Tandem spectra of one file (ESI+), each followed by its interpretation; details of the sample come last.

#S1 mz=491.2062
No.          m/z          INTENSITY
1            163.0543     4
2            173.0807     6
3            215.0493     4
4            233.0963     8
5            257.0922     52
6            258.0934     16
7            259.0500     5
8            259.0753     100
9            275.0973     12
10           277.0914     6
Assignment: Tentatively 6-[2-(2-hydroxyethoxy)ethoxy]-6-oxohexanoic acid, O=C(O)CCCCC(=O)OCCOCCO or a related isomer (C10H18O6, [2M+Na]+). This ion alone may not settle the call. Retention time: 1.9 min.
Fragment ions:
m/z 163.0543 C13H7+
m/z 275.0973 C8H19O10+

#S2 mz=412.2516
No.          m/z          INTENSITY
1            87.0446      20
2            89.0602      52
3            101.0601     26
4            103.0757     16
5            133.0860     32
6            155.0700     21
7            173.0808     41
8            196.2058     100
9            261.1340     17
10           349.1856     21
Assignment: Best ion formula, uncertain: C18H38NO9+. Retention time: 2.6 min.
Fragment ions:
m/z 87.0446 C4H7O2+
m/z 89.0602 C4H9O2+
m/z 101.0601 C5H9O2+
m/z 103.0757 C5H11O2+
m/z 133.0860 C6H13O3+
m/z 196.2058 C13H26N+
m/z 349.1856 C16H29O8+ (C2H9NO lost)

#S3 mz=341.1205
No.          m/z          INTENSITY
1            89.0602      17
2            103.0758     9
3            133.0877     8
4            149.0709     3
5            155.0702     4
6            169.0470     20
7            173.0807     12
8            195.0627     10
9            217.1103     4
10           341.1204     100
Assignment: Tentatively 6-[2-(5-carboxypentanoyloxy)ethoxy]-6-oxohexanoic acid, O=C(O)CCCCC(=O)OCCOC(=O)CCCCC(=O)O or a related isomer (C14H22O8, [M+Na]+). Retention time: 3.1 min.
Fragment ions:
m/z 89.0602 C4H9O2+
m/z 103.0758 C5H11O2+
m/z 133.0877 C6H13O3+
m/z 169.0470 C6H10NaO4+
m/z 195.0627 C8H12NaO4+
m/z 341.1204 C14H22NaO8+ (precursor)
Candidates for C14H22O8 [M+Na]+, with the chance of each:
0.35 6-[2-(5-carboxypentanoyloxy)ethoxy]-6-oxohexanoic acid, O=C(O)CCCCC(=O)OCCOC(=O)CCCCC(=O)O
0.65 other

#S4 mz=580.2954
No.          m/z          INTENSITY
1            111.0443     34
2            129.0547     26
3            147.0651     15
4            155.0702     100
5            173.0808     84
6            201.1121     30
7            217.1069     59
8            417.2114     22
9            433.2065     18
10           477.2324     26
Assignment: Best ion formula, uncertain: C26H46NO13+. This ion alone may not settle the call. Retention time: 4.4 min.
Fragment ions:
m/z 111.0443 C6H7O2+
m/z 129.0547 C6H9O3+
m/z 147.0651 C6H11O4+
m/z 201.1121 C10H17O4+
m/z 417.2114 C20H33O9+
m/z 433.2065 C20H33O10+
m/z 477.2324 C22H37O11+

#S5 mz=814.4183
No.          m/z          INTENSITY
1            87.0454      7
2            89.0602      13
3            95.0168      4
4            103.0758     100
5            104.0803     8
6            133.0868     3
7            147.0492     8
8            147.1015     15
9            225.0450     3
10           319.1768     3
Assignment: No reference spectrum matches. No formula scored well. Low-mass fragments fit 89.0602 C4H9O2+, 87.0454 C4H7O2+. Retention time: 10.8 min.

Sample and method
Organism: Homo sapiens
Acquired on: Q Exactive
Preparation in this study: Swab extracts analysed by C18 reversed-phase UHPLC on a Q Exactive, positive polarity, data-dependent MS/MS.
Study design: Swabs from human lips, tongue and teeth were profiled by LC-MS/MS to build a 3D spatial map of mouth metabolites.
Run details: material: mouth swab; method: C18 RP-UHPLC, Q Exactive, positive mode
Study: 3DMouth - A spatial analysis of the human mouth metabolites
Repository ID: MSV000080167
